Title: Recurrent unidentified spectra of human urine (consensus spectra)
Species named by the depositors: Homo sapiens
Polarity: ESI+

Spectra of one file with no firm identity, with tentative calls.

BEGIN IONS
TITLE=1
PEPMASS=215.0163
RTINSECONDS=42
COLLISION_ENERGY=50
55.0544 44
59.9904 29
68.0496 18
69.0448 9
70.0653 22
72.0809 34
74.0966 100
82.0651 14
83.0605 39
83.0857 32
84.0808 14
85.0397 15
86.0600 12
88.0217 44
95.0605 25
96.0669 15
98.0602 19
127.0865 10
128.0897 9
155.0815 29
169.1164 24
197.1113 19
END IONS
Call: No annotation.

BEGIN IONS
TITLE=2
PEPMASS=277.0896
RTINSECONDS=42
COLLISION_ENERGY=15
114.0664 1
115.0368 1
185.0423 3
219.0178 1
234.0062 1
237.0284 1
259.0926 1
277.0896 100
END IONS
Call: C9H18NaO8+; most likely C9H18O8 as [M+Na]+. No structure assigned.

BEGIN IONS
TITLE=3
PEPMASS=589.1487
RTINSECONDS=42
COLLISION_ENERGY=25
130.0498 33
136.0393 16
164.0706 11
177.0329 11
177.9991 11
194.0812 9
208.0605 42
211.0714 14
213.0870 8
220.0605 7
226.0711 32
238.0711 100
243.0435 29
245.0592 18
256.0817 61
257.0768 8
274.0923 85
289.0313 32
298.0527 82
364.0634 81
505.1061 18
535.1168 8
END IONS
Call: By mass alone: 130.0498 C5H8NO3+.
